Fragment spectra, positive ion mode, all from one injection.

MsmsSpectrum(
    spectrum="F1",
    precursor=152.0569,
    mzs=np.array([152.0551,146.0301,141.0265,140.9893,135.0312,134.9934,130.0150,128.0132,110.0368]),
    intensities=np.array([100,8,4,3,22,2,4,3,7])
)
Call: Ion formula C5H6N5O+; adduct and structure open. Elutes at 31 s.

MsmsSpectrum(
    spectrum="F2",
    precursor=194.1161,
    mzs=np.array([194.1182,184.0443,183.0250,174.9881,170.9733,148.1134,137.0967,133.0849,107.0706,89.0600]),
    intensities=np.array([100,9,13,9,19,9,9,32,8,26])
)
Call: By mass alone: 89.0600 C4H9O2+. Often a marker: 89.0600 (polyethylene glycol unit); isomers are possible. Elutes at 59 s.

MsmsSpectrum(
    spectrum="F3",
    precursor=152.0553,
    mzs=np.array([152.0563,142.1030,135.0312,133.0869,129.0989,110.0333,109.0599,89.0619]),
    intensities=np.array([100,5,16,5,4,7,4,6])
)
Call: Ion formula C4H10NO5+; adduct and structure open. A better scan would help confirm this. Elutes at 32 s.

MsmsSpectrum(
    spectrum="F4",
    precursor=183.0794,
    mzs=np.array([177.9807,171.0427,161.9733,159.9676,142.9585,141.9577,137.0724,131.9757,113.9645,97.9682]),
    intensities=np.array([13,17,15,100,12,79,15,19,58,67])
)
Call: Likely inorganic or metal-containing ion. Elutes at 66 s.

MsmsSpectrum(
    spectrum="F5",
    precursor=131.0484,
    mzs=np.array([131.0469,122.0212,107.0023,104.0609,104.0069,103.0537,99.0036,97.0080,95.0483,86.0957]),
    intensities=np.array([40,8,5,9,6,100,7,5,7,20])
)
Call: Neutral losses: CO to 103.0537. By mass alone: 103.0537 C8H7+. Elutes at 42 s.

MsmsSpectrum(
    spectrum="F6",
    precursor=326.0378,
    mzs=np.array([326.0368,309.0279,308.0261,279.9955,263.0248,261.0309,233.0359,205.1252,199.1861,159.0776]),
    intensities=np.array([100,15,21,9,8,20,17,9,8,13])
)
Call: Likely Urothion, CSc1c(C(O)CO)sc2nc3nc(N)[nH]c(=O)c3nc12 (C11H11N5O3S2, [M+H]+). Elutes at 123 s.

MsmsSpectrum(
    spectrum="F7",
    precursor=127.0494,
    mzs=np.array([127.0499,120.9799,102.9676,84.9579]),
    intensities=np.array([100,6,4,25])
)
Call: Ion formula probably C5H7N2O2+. A better scan would help confirm this. Elutes at 46 s.

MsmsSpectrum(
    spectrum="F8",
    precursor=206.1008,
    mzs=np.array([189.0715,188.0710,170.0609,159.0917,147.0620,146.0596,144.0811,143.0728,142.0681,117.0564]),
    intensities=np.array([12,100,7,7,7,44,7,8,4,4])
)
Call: By mass alone: 144.0811 C10H10N+. Elutes at 87 s.

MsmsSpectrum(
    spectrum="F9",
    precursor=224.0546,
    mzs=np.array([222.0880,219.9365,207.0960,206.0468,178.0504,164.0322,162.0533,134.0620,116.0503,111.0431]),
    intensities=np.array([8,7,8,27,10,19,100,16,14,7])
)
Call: Ion formula C10H10NO5+; adduct and structure open. A better scan would help confirm this. Elutes at 35 s.

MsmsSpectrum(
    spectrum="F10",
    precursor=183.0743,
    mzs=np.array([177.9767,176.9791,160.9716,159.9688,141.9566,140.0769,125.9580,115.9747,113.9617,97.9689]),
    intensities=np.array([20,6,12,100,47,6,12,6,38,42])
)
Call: Likely inorganic or metal-containing ion. Elutes at 66 s.

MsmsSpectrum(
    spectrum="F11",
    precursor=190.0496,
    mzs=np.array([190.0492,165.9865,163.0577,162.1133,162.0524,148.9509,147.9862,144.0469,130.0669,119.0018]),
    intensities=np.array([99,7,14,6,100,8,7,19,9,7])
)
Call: Ion formula C10H8NO3+; adduct and structure open. A better scan would help confirm this. Elutes at 111 s.

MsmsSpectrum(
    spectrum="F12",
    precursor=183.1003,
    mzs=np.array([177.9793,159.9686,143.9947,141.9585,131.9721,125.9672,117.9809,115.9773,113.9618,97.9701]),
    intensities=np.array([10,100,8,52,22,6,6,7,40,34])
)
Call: Likely inorganic or metal-containing ion. Elutes at 86 s.

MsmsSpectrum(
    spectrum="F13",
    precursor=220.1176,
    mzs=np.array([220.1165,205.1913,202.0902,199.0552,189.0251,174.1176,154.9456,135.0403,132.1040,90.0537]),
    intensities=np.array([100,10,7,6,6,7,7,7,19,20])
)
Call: Ion formula C9H18NO5+; adduct and structure open. A better scan would help confirm this. Elutes at 50 s.

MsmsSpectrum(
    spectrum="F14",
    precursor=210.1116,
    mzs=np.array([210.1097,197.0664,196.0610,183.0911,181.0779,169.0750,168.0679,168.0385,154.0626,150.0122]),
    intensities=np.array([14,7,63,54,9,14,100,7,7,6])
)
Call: Ion formula probably C11H16NO3+. A better scan would help confirm this. Some main peaks are unassigned, so the spectrum may be mixed. Elutes at 115 s.

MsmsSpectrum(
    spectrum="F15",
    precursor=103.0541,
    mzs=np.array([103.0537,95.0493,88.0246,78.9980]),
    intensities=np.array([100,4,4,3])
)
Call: Ion formula probably C8H7+. Elutes at 41 s.

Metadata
Source: Homo sapiens
Acquired on: maXis impact HD
Method: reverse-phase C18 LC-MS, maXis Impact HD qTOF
Material: stool (fecal swab)
Extract: 90% ethanol-water
Dataset: American Gut Phase 1 - Metabolomics
